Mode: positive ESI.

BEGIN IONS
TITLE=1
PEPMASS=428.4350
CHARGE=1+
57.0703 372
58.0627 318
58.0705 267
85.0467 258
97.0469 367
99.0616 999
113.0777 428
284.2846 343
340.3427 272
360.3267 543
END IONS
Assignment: No confident formula. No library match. It comes off at 16.5 min.

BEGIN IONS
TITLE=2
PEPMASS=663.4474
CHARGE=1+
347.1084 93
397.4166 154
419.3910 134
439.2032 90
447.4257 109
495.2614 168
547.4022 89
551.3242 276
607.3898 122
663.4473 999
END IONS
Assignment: No confident formula. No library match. It comes off at 16.6 min.

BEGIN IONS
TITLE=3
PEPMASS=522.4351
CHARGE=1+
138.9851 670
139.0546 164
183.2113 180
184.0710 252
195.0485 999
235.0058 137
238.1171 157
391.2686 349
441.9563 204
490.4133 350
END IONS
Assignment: No confident formula. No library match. It comes off at 16.6 min.

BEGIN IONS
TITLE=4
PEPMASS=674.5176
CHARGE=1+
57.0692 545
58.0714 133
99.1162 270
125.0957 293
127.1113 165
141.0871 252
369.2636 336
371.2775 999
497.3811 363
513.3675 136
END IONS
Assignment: No confident formula. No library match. It comes off at 16.6 min.

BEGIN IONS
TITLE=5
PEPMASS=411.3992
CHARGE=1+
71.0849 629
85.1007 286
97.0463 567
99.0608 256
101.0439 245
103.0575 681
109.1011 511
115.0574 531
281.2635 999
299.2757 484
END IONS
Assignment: No confident formula. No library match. It comes off at 16.7 min.

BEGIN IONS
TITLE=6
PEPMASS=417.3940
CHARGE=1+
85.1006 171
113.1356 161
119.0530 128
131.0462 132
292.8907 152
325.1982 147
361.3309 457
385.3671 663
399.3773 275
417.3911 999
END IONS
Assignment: Mass differences fit CH4O to 385.3671, C4H8 to 361.3309. No confident formula. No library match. It comes off at 16.7 min.

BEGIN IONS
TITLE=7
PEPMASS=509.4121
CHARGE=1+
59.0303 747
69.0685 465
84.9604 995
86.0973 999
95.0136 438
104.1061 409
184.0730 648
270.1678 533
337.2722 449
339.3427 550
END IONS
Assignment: No confident formula. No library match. It comes off at 16.7 min.

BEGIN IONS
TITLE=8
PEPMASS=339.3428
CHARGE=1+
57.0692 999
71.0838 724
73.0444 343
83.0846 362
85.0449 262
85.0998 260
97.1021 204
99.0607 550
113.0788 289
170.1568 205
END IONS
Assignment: No confident formula. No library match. It comes off at 16.7 min.

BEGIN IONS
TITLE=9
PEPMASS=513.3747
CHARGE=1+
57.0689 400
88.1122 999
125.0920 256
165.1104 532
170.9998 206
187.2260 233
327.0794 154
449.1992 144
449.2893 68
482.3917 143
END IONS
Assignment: No confident formula. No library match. It comes off at 16.7 min.

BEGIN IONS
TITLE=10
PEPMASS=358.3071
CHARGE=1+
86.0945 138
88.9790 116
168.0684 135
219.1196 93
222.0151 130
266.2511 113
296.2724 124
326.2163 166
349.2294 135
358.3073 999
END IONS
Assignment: Tentative composition C22H41NNaO+. This ion alone may not settle the call. Some main peaks are unassigned, so the spectrum may be mixed. It comes off at 16.7 min.

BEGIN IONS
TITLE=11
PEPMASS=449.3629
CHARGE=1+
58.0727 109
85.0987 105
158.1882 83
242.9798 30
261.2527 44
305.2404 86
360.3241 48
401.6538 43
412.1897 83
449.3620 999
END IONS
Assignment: Tentative composition C26H50NaO4+. This ion alone may not settle the call. It comes off at 16.9 min.

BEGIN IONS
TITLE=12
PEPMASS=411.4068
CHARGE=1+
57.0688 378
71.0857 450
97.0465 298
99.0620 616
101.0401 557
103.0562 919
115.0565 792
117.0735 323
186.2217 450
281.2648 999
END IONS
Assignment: No confident formula. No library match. It comes off at 16.9 min.

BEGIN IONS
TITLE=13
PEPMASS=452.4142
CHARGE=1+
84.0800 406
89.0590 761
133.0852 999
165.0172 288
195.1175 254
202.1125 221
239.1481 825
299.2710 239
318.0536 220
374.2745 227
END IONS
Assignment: No confident formula. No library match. It comes off at 16.9 min.

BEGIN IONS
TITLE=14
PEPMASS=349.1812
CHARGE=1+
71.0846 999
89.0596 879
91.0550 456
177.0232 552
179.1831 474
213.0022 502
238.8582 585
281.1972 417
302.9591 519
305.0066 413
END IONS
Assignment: No confident formula. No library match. It comes off at 16.9 min.

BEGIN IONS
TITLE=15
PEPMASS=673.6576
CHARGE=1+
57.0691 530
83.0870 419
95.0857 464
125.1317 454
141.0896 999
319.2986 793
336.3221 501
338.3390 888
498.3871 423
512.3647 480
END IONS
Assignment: No confident formula. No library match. It comes off at 16.9 min.

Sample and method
Mass spectrometer: 6545 Q-TOF LC/MS
Sample metadata: run type: blank
Dataset: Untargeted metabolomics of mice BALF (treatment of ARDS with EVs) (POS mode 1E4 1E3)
